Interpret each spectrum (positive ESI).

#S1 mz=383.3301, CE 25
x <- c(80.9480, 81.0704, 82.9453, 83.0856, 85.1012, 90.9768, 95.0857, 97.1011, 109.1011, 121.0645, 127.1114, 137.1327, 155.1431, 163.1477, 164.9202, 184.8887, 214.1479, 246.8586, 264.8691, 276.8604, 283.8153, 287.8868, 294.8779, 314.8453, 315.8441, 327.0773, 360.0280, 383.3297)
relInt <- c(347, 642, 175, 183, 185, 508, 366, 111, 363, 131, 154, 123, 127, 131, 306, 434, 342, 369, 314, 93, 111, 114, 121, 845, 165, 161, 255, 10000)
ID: Best ion formula, uncertain: C27H43O+. The call may need more than this one scan. The spectrum may be mixed. Observed at 22.7 min.

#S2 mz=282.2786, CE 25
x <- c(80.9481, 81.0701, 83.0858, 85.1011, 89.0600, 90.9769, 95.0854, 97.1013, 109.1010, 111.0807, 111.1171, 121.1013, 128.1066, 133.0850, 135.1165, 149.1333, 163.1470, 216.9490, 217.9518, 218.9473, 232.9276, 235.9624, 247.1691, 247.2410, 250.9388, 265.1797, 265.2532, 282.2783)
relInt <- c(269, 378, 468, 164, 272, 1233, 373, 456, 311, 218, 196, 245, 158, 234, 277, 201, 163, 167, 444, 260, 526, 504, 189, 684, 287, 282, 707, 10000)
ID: Best ion formula, uncertain: C18H36NO+. Observed at 22.6 min.

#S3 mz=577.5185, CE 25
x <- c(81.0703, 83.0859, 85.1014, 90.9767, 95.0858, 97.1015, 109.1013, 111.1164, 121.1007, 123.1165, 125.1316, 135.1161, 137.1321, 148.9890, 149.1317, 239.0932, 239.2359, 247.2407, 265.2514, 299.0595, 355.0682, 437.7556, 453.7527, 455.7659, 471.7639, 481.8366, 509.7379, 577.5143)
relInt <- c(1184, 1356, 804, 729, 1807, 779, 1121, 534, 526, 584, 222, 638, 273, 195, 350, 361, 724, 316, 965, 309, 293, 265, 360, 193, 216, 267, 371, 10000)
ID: Small ions: 137.1321 C10H17+, 123.1165 C9H15+, 111.1164 C8H15+, 109.1013 C8H13+, 97.1015 C7H13+, 95.0858 C7H11+, 85.1014 C6H13+, 83.0859 C6H11+, 81.0703 C6H9+. Formula: undetermined. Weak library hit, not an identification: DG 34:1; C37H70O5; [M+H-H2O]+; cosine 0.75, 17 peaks. Observed at 22.6 min.

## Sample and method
Source: Homo sapiens
MS platform: ABI Sciex 6600 TripleTOF
Study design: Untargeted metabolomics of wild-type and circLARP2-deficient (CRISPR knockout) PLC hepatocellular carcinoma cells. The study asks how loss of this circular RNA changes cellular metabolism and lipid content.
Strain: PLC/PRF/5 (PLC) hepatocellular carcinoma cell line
Material: Cultured cells
Genotype: wild type
This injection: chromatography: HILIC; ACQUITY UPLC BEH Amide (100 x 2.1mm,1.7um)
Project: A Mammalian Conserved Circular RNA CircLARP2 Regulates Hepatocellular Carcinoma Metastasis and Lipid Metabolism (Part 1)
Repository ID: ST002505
